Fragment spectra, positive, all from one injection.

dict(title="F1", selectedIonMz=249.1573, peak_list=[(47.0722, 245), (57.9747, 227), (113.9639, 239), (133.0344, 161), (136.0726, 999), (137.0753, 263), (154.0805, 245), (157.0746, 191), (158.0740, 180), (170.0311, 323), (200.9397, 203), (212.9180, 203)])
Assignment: Composition C12H22N2NaO2+; not identified further. A better scan would help confirm this. Much of the strong signal is not assigned to this ion. Elutes at 2.6 min.

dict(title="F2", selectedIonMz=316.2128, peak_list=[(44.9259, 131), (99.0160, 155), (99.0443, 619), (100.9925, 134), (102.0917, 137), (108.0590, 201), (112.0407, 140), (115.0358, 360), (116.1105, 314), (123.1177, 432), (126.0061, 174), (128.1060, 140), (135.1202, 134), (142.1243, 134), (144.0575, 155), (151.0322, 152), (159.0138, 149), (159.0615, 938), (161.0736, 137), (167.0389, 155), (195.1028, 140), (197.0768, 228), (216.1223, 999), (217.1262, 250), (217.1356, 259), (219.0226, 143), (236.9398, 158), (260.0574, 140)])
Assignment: Likely formula C16H29NO5 ([M+H]+, ion C16H30NO5+). Much of the strong signal is not assigned to this ion. Elutes at 2.9 min.

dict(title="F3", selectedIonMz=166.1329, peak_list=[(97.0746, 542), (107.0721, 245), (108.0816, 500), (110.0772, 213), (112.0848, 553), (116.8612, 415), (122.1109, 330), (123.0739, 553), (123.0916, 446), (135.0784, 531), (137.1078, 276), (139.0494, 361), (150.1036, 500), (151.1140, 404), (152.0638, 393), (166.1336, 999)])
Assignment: Composition C9H16N3+; not identified further. A better scan would help confirm this. Elutes at 3.0 min.

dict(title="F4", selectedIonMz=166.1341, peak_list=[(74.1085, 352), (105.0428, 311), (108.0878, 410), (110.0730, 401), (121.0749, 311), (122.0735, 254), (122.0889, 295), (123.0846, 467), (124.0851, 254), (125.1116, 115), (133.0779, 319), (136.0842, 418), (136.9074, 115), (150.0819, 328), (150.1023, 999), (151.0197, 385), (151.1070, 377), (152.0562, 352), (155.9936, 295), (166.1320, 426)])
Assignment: Ion formula probably C9H16N3+. Much of the strong signal is not assigned to this ion. Elutes at 3.0 min.

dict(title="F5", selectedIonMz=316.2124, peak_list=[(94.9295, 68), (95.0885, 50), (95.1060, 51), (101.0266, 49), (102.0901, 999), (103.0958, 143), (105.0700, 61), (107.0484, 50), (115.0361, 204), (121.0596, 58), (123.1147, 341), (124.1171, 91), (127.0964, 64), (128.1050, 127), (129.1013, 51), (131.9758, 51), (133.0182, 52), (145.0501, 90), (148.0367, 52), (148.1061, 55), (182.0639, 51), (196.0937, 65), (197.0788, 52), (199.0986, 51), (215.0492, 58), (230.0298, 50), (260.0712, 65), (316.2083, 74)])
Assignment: Ion formula probably C16H30NO5+. A better scan would help confirm this. Confidence 0.78. Elutes at 3.0 min.
Fragment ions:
  102.0901 C5H12NO+
  105.0700 C8H9+
  107.0484 C7H7O+
  123.1147 C9H15+ loss of C7H15NO5
  128.1050 C7H14NO+ loss of C9H16O4
  145.0501 C6H9O4+ loss of C10H21NO
  316.2083 C16H30NO5+ precursor
Possible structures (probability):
  COC(=O)CCC(=O)OCCN1C(C)(C)CC(O)CC1(C)C as [M+H]+ 0.10
  CCC=CC[N+](C)(CCOC)CCOC(=O)CCC(=O)OC as [M]+ 0.05
  COC(=O)CCC(=O)OCCN1C(C)(C)CCC(O)C1(C)C as [M+H]+ 0.03
  not listed 0.82

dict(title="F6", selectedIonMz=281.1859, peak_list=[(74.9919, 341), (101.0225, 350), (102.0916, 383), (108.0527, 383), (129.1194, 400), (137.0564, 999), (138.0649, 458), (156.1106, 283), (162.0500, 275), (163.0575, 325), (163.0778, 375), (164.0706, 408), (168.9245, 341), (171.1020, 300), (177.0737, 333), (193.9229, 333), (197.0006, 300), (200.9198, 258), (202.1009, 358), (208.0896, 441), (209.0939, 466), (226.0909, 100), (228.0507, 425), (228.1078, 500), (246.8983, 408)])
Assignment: Composition C15H25N2O3+; not identified further. A better scan would help confirm this. Much of the strong signal is not assigned to this ion. Elutes at 3.0 min.

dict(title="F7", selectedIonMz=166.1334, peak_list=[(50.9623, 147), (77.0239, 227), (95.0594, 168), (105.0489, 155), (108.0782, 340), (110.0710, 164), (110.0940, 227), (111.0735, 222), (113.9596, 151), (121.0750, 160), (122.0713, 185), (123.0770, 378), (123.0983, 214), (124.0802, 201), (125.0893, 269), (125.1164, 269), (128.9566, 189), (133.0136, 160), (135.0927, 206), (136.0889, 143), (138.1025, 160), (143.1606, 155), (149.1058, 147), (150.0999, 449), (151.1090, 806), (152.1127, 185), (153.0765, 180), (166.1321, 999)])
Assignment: Tentatively tetrydamine, CNc1c2c(nn1C)CCCC2 (C9H15N3, [M+H]+). Much of the strong signal is not assigned to this ion. Elutes at 3.0 min.

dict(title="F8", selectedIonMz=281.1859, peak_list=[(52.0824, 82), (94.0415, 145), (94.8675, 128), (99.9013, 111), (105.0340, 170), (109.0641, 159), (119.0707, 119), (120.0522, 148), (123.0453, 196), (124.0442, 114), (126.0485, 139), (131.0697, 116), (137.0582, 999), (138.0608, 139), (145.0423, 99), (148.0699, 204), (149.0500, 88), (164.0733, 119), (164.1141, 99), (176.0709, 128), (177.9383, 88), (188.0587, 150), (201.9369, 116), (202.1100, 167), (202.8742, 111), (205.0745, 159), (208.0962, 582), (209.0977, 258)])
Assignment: Tentatively Mefexamide, CCN(CC)CCNC(=O)COc1ccc(OC)cc1 (C15H24N2O3, [M+H]+). Likely class: Phenol ethers. Confidence 0.61. Elutes at 3.1 min.
Fragment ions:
  105.0340 C7H5O+ loss of C8H20N2O2
  109.0641 C7H9O+ loss of C8H16N2O2
  119.0707 C5H11O3+ loss of C10H14N2
  123.0453 C7H7O2+ loss of C8H18N2O
  131.0697 C6H11O3+ loss of C9H14N2
  137.0582 C8H9O2+ loss of C7H16N2O
  208.0962 C11H14NO3+ loss of C4H11N
Possible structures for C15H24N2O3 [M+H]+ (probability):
  Mefexamide, CCN(CC)CCNC(=O)COc1ccc(OC)cc1 0.61
  not listed 0.39

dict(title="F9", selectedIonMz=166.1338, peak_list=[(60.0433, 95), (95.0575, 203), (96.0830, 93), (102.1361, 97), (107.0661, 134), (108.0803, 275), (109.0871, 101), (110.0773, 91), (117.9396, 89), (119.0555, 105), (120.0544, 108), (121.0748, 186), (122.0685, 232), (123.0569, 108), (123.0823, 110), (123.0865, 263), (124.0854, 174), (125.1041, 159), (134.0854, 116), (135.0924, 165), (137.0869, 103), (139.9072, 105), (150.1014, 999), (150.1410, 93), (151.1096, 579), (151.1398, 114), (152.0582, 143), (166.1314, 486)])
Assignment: Tentatively tetrydamine, CNc1c2c(nn1C)CCCC2 (C9H15N3, [M+H]+). Confidence 0.61. Elutes at 3.1 min.
Fragment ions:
  108.0803 C7H10N+ loss of C2H6N2
  121.0748 C7H9N2+ loss of C2H7N
  124.0854 C6H10N3+ loss of C3H6
  135.0924 C8H11N2+ loss of CH5N
  150.1014 C8H12N3+ loss of CH4
  166.1314 C9H16N3+ precursor
Possible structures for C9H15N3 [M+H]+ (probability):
  tetrydamine, CNc1c2c(nn1C)CCCC2 0.61
  Triampyzine, Cc1nc(C)c(N(C)C)nc1C 0.05
  not listed 0.34

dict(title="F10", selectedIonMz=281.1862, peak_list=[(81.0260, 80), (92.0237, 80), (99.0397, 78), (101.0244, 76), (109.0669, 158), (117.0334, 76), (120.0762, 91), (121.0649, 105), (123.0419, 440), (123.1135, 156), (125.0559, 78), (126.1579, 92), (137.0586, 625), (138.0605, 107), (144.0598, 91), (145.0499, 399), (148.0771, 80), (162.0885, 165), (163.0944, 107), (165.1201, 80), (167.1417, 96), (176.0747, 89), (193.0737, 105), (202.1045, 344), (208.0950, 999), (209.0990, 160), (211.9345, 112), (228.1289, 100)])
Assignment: Tentatively Mefexamide, CCN(CC)CCNC(=O)COc1ccc(OC)cc1 (C15H24N2O3, [M+H]+). Likely class: Phenol ethers. Confidence 0.61. Elutes at 3.1 min.
Fragment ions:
  101.0244 C4H5O3+ loss of C11H20N2
  117.0334 C8H5O+ loss of C7H20N2O2
  121.0649 C8H9O+ loss of C7H16N2O2
  123.0419 C7H7O2+ loss of C8H18N2O
  137.0586 C8H9O2+ loss of C7H16N2O
  148.0771 C9H10NO+ loss of C6H15NO2
  167.1417 C11H19O+ loss of C4H6N2O2
  208.0950 C11H14NO3+ loss of C4H11N
Possible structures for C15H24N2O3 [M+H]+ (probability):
  Mefexamide, CCN(CC)CCNC(=O)COc1ccc(OC)cc1 0.61
  not listed 0.39

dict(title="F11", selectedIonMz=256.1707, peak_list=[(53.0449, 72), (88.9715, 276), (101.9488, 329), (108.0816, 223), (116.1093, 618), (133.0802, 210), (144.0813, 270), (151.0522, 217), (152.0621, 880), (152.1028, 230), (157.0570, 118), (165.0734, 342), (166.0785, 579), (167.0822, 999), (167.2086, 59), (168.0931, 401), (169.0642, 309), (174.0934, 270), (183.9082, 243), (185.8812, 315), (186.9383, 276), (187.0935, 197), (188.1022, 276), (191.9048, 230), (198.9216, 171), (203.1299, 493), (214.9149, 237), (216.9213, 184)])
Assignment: Composition C17H22NO+; not identified further. Much of the strong signal is not assigned to this ion. Elutes at 3.1 min.

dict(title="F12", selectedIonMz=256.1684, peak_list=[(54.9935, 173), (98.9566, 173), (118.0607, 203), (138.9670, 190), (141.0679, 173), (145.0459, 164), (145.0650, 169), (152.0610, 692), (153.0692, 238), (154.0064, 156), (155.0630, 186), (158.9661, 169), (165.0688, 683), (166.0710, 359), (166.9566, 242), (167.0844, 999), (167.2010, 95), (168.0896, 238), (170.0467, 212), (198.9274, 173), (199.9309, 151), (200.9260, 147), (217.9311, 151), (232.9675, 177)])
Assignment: Composition C17H22NO+; not identified further. Much of the strong signal is not assigned to this ion. Elutes at 3.2 min.

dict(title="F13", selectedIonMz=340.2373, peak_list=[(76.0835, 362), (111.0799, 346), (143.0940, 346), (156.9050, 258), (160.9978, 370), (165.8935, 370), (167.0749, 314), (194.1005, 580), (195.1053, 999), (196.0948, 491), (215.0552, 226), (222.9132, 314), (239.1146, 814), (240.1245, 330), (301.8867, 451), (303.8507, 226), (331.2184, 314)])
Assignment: Likely disopyramide, CC(C)N(CCC(C(N)=O)(c1ccccc1)c1ccccn1)C(C)C (C21H29N3O, [M+H]+). Much of the strong signal is not assigned to this ion. Elutes at 3.2 min.

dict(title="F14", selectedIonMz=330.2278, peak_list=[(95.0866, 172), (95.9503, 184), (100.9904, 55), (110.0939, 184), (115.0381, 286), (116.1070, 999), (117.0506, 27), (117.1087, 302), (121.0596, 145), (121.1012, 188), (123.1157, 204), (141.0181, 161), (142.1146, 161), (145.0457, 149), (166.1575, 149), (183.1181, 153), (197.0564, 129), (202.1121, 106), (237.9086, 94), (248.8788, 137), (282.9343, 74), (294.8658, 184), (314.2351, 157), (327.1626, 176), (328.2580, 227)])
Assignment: Likely formula C17H31NO5 ([M+H]+, ion C17H32NO5+). A better scan would help confirm this. Confidence 0.83. Elutes at 3.2 min.
Fragment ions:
  95.0866 C7H11+
  115.0381 C5H7O3+
  116.1070 C6H14NO+
  121.1012 C9H13+
  123.1157 C9H15+
  141.0181 C6H5O4+ loss of C11H27NO
  166.1575 C11H20N+ loss of C6H12O5
  183.1181 C14H15+ loss of C3H17NO5

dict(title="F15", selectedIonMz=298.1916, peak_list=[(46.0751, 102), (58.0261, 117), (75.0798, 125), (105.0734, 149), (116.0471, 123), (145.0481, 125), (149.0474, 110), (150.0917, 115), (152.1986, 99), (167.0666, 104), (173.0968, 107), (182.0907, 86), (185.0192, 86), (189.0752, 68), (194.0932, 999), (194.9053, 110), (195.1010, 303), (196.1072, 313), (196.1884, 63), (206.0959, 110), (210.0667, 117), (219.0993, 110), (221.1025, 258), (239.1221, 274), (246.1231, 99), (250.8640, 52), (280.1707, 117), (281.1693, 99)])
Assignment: Ion formula probably C18H24N3O+. Much of the strong signal is not assigned to this ion. Elutes at 3.2 min.

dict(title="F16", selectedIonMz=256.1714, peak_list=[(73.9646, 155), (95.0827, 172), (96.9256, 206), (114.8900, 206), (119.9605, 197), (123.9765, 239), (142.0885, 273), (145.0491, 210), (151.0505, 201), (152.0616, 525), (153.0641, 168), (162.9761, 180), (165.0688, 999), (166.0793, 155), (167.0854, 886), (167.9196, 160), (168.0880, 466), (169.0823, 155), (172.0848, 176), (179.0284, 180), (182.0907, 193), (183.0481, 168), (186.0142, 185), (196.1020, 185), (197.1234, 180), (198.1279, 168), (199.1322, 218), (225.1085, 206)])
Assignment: Ion formula probably C17H22NO+. Much of the strong signal is not assigned to this ion. Elutes at 3.2 min.

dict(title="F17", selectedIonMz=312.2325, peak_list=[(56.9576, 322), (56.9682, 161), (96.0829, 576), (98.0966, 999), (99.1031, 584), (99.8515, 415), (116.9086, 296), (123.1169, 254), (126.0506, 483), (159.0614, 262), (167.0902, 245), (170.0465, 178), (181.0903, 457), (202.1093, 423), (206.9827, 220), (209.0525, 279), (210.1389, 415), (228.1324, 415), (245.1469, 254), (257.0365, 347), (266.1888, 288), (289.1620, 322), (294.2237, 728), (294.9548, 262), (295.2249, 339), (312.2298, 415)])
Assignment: Tentatively biperiden, OC(CCN1CCCCC1)(c1ccccc1)C1CC2C=CC1C2 (C21H29NO, [M+H]+). Much of the strong signal is not assigned to this ion. Elutes at 3.2 min.

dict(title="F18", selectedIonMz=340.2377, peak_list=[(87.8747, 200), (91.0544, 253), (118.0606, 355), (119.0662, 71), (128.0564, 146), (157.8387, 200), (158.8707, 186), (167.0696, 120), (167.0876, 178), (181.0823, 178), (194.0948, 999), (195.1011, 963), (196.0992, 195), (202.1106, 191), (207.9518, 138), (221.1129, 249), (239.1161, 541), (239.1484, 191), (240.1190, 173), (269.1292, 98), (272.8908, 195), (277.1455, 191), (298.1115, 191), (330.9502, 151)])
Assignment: Likely disopyramide, CC(C)N(CCC(C(N)=O)(c1ccccc1)c1ccccn1)C(C)C (C21H29N3O, [M+H]+). Much of the strong signal is not assigned to this ion. Elutes at 3.2 min.

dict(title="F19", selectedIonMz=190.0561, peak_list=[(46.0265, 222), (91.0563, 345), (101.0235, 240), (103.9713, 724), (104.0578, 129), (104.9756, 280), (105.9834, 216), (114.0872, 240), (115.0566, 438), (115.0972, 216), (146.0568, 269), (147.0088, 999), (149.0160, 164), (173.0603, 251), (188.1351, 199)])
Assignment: Ion formula probably C6H13N3PS+. Much of the strong signal is not assigned to this ion. Elutes at 3.2 min.

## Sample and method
Mass spectrometer: maXis
Preparation in this study: Stock compounds (10 mM DMSO) pooled per row into methanol, diluted to 10 µM; Kinetex C18 column, 7 min water-acetonitrile gradient with 0.1% formic acid; Bruker maXis qTOF, positive ESI, data-dependent MS/MS.
Extract: methanol
Dose: 10 µM
Run type: standard
Title: NIH Pharmacologically Active Library
